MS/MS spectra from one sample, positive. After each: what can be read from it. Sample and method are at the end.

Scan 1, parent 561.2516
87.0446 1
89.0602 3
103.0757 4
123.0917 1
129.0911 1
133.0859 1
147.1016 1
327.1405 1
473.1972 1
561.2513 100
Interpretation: Ion formula probably C24H42NaO13+. This ion alone may not settle the call. Retention time: 3.5 min.
Peaks:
561.2513 C24H42NaO13+ precursor
473.1972 C20H34NaO11+ (loss of C4H8O2)
327.1405 C14H24NaO7+
147.1016 C7H15O3+
129.0911 C7H13O2+
103.0757 C5H11O2+
89.0602 C4H9O2+
87.0446 C4H7O2+

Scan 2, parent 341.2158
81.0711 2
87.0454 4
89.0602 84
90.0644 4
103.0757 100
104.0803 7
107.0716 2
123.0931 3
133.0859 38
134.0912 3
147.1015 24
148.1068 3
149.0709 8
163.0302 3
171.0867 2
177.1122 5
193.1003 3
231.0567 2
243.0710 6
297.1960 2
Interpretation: [M+H]+ of C15H32O8; a weak lead is COCCOCCOCCOCCOCCOCCOCCO or something close to it. Class: Organooxygen compounds. Retention time: 3.5 min.
Peaks:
177.1122 C8H17O4+
147.1015 C7H15O3+
103.0757 C5H11O2+
89.0602 C4H9O2+
87.0454 C4H7O2+
Possible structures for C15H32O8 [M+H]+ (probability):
COCCOCCOCCOCCOCCOCCOCCO 50%
none of these 50%

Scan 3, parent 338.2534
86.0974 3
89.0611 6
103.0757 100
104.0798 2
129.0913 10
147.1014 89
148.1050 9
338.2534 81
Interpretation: Ion formula probably C16H36NO6+. Retention time: 3.5 min.
Peaks:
338.2534 C16H36NO6+ precursor
147.1014 C7H15O3+
129.0913 C7H13O2+
103.0757 C5H11O2+
89.0611 C4H9O2+

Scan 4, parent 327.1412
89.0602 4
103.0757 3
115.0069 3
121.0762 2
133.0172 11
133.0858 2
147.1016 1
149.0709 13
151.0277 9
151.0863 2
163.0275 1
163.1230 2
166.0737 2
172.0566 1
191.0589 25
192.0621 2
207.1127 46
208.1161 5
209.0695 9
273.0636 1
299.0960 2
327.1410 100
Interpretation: Likely calcium adduct ion: CaC14H27N2O2S+. Retention time: 3.5 min.

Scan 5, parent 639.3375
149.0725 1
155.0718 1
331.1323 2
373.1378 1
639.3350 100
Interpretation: C28H56KO13+; most likely C28H56O13 as [M+K]+. No structure assigned. Class: Organooxygen compounds. This ion alone may not settle the call. Retention time: 3.6 min.
Peaks:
639.3350 C28H56KO13+ precursor
373.1378 C13H25O12+
149.0725 C8H14K+

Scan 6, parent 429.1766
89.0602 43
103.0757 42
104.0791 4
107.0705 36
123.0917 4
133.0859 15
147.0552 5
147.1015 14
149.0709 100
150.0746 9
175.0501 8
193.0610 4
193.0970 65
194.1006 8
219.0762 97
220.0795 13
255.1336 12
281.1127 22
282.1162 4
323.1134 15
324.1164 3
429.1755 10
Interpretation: Ion formula probably C21H25N4O6+. Retention time: 3.7 min.
Peaks:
429.1755 C21H25N4O6+ precursor
323.1134 C17H15N4O3+
281.1127 C13H17N2O5+
219.0762 C11H11N2O3+
193.0970 C10H13N2O2+
175.0501 C9H7N2O2+
149.0709 C8H9N2O+
147.1015 C7H15O3+
147.0552 C8H7N2O+
107.0705 C4H11O3+
103.0757 C5H11O2+
Possible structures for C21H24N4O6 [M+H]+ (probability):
Cc1ccc(NC(=O)Nc2ccc(C)c(NC(=O)OCCOCCO)c2)cc1N=C=O (in silico) 14%
none of these 86%

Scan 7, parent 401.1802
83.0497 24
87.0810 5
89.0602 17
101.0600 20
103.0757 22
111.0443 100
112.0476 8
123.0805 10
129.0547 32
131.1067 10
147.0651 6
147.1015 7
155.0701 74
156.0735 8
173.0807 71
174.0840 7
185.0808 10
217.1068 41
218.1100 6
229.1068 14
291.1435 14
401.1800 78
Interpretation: Likely magnesium adduct ion: MgC13H33N2O8S+. Retention time: 3.5 min.

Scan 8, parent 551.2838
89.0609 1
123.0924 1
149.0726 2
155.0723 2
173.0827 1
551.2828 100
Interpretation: C24H48KO11+; most likely C24H48O11 as [M+K]+. No structure assigned. This ion alone may not settle the call. Retention time: 3.5 min.
Peaks:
551.2828 C24H48KO11+ precursor
173.0827 C8H13O4+
149.0726 C8H14K+
89.0609 C4H9O2+

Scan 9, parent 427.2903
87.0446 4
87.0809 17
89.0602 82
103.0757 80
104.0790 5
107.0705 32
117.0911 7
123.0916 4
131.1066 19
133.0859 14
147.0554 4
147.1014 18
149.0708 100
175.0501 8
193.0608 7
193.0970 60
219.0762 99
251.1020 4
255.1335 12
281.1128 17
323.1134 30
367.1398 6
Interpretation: Ion formula probably C20H43O9+. Some main peaks are unassigned, so the spectrum may be mixed. Retention time: 3.6 min.

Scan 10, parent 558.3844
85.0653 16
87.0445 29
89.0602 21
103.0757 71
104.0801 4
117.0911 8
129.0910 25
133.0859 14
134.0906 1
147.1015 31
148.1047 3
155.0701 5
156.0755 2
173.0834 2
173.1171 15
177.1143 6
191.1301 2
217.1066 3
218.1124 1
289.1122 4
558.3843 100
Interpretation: Ion formula probably C26H56NO11+. This scan alone may not settle the call. Retention time: 3.5 min.
Peaks:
558.3843 C26H56NO11+ precursor
289.1122 C9H21O10+
217.1066 C10H17O5+
177.1143 C8H17O4+
173.1171 C9H17O3+
147.1015 C7H15O3+
129.0910 C7H13O2+
117.0911 C6H13O2+
103.0757 C5H11O2+
89.0602 C4H9O2+
87.0445 C4H7O2+
85.0653 C5H9O+

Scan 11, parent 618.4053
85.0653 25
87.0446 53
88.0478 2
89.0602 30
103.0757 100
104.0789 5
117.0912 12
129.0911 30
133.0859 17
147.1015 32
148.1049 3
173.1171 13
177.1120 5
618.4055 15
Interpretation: Tentatively C=CCOCCOCCOCCOCCOCCOCCOCCOCCOCCOCCOCCOCCOC (C28H56O13, [M+NH4]+). Class: Organooxygen compounds. Retention time: 3.6 min.
Peaks:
618.4055 C28H60NO13+ precursor
177.1120 C8H17O4+
173.1171 C9H17O3+
147.1015 C7H15O3+
129.0911 C7H13O2+
117.0912 C6H13O2+
103.0757 C5H11O2+
89.0602 C4H9O2+
87.0446 C4H7O2+
85.0653 C5H9O+
Possible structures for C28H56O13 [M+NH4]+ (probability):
C=CCOCCOCCOCCOCCOCCOCCOCCOCCOCCOCCOCCOCCOC 58%
COCCOCCOCCOCCOCCOCCOCCOCCOCCOCCOCCOC1CCCCO1 5%
C=COCCCOCCOCCOCCOCCOCCOCCOCCOCCOCCOCCOCCOC 3%
none of these 34%

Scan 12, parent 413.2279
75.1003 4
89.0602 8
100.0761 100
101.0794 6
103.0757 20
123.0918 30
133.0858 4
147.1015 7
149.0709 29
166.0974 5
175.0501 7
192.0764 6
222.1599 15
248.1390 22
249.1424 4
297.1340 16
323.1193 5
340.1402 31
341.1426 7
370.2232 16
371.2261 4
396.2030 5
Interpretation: Ion formula probably C21H29N6O3+. Retention time: 3.6 min.
Peaks:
396.2030 C21H26N5O3+ (loss of NH3)
370.2232 C20H28N5O2+ (loss of HNCO)
340.1402 C17H18N5O3+ (loss of C4H11N)
297.1340 C16H17N4O2+
175.0501 C9H7N2O2+
166.0974 C8H12N3O+
149.0709 C8H9N2O+
147.1015 C7H15O3+
123.0918 C7H11N2+
103.0757 C5H11O2+
100.0761 C5H10NO+

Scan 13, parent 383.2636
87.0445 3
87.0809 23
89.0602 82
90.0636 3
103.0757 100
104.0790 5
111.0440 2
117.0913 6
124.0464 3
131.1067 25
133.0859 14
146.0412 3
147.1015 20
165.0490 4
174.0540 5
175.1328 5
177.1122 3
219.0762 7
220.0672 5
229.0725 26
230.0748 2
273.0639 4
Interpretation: Tentatively CCCOCCOCCOCCOCCOCCOCCOCCOC (C18H38O8, [M+H]+). Class: Organooxygen compounds. Retention time: 3.5 min.
Peaks:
175.1328 C9H19O3+
147.1015 C7H15O3+
131.1067 C7H15O2+
117.0913 C6H13O2+
103.0757 C5H11O2+
89.0602 C4H9O2+
87.0809 C5H11O+
Possible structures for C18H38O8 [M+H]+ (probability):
CCCOCCOCCOCCOCCOCCOCCOCCOC 52%
COCCOCCOCCOCCOCCOCCOCCOC(C)C 13%
none of these 35%

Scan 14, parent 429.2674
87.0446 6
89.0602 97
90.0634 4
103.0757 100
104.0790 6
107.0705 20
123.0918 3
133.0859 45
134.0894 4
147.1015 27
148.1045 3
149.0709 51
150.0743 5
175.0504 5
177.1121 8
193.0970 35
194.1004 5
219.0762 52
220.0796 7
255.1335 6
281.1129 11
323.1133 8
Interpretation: C19H41O10+; most likely C19H40O10 as [M+H]+. No structure assigned. Retention time: 3.7 min.
Peaks:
177.1121 C8H17O4+
147.1015 C7H15O3+
107.0705 C4H11O3+
103.0757 C5H11O2+
89.0602 C4H9O2+
87.0446 C4H7O2+
Possible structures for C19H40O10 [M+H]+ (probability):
nonaethylene glycol monomethyl ether, COCCOCCOCCOCCOCCOCCOCCOCCOCCO 27%
none of these 73%

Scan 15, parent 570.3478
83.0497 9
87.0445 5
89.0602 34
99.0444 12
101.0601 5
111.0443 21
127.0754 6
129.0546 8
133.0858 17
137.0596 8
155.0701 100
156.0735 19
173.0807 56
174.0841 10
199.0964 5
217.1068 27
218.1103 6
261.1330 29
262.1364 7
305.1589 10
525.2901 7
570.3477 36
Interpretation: By mass alone: 89.0602 C4H9O2+, 87.0445 C4H7O2+. Possible markers: 89.0602 (polyethylene glycol unit). Retention time: 3.5 min.

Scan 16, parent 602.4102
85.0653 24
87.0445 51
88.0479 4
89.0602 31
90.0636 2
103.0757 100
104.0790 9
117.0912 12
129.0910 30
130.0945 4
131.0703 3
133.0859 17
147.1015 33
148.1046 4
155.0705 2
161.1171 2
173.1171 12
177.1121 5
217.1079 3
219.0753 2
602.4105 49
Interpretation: Ion formula probably C28H60NO12+. Retention time: 3.6 min.
Peaks:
602.4105 C28H60NO12+ precursor
177.1121 C8H17O4+
173.1171 C9H17O3+
147.1015 C7H15O3+
129.0910 C7H13O2+
117.0912 C6H13O2+
103.0757 C5H11O2+
89.0602 C4H9O2+
87.0445 C4H7O2+
85.0653 C5H9O+
Possible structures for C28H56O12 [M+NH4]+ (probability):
C=CCOCCOCCOCCOCCOCCOCCOCCOCCOCCOCCOCCOC(C)C 11%
none of these 89%

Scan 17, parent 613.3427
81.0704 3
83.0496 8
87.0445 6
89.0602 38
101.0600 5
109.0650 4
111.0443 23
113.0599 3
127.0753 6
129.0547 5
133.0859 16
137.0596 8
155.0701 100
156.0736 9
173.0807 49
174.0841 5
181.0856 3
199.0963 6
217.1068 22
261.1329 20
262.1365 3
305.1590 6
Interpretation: Ion formula probably C28H53O14+. Retention time: 3.6 min.
Peaks:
305.1590 C14H25O7+
261.1329 C12H21O6+
217.1068 C10H17O5+
199.0963 C10H15O4+
173.0807 C8H13O4+
137.0596 C8H9O2+
129.0547 C6H9O3+
127.0753 C7H11O2+
111.0443 C6H7O2+
101.0600 C5H9O2+
89.0602 C4H9O2+
87.0445 C4H7O2+
83.0496 C5H7O+

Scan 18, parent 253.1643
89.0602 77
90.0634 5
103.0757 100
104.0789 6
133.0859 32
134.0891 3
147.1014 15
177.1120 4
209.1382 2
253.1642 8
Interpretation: [M+H]+ of C11H24O6; probably 2,5,8,11,14-Pentaoxahexadecan-16-ol, COCCOCCOCCOCCOCCO or a near isomer. Retention time: 3.5 min.
Peaks:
253.1642 C11H25O6+ precursor
177.1120 C8H17O4+ (loss of C3H8O2)
147.1014 C7H15O3+
103.0757 C5H11O2+
89.0602 C4H9O2+
Possible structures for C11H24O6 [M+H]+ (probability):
2,5,8,11,14-Pentaoxahexadecan-16-ol, COCCOCCOCCOCCOCCO 48%
none of these 52%

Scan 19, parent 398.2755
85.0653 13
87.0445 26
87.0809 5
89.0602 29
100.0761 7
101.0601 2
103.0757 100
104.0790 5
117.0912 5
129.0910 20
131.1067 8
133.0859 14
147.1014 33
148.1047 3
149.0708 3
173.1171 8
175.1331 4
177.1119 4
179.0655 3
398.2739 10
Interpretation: Tentatively C=CCOCCOCCOCCOCCOCCOCCOCCOC (C18H36O8, [M+NH4]+). Class: Organooxygen compounds. Retention time: 3.5 min.
Peaks:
398.2739 C18H40NO8+ precursor
177.1119 C8H17O4+
173.1171 C9H17O3+
147.1014 C7H15O3+
131.1067 C7H15O2+
129.0910 C7H13O2+
117.0912 C6H13O2+
103.0757 C5H11O2+
89.0602 C4H9O2+
87.0809 C5H11O+
87.0445 C4H7O2+
85.0653 C5H9O+
Possible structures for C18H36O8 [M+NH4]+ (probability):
C=CCOCCOCCOCCOCCOCCOCCOCCOC 68%
none of these 32%

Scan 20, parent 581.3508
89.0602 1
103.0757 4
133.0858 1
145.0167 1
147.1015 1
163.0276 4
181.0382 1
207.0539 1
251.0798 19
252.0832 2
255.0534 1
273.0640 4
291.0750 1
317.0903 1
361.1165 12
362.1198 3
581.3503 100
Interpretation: Ion formula C26H54NaO12+; adduct and structure open. This ion alone may not settle the call. Retention time: 3.7 min.

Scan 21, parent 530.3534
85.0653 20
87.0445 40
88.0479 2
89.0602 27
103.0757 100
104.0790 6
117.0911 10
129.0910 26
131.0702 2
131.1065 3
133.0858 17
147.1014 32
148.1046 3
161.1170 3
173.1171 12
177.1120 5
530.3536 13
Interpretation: Tentatively C=CCOCCOCCOCCOCCOCCOCCOCCOCCOCCOCCOC (C24H48O11, [M+NH4]+). Class: Organooxygen compounds. Retention time: 3.6 min.
Peaks:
530.3536 C24H52NO11+ precursor
177.1120 C8H17O4+
173.1171 C9H17O3+
147.1014 C7H15O3+
129.0910 C7H13O2+
117.0911 C6H13O2+
103.0757 C5H11O2+
89.0602 C4H9O2+
87.0445 C4H7O2+
85.0653 C5H9O+
Possible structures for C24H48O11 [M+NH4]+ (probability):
C=CCOCCOCCOCCOCCOCCOCCOCCOCCOCCOCCOC 53%
C=COCCCOCCOCCOCCOCCOCCOCCOCCOCCOCCOC 3%
none of these 44%

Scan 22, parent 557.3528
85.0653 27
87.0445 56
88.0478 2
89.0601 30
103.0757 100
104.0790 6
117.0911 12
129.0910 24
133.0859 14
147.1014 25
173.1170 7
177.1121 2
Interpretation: Tentatively C=CCOCCOCCOCCOCCOCCOCCOCCOCCOCCOCCOCCOC (C26H52O12, [M+H]+). Class: Organooxygen compounds. Retention time: 3.6 min.
Peaks:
173.1170 C9H17O3+
147.1014 C7H15O3+
129.0910 C7H13O2+
117.0911 C6H13O2+
103.0757 C5H11O2+
89.0601 C4H9O2+
87.0445 C4H7O2+
85.0653 C5H9O+
Possible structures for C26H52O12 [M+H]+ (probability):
C=CCOCCOCCOCCOCCOCCOCCOCCOCCOCCOCCOCCOC 61%
COCCOCCOCCOCCOCCOCCOCCOCCOCCOCCOC1CCCCO1 6%
C=COCCCOCCOCCOCCOCCOCCOCCOCCOCCOCCOCCOC 3%
none of these 30%

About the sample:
Organism: Homo sapiens
Mass spectrometer: Q Exactive
Preparation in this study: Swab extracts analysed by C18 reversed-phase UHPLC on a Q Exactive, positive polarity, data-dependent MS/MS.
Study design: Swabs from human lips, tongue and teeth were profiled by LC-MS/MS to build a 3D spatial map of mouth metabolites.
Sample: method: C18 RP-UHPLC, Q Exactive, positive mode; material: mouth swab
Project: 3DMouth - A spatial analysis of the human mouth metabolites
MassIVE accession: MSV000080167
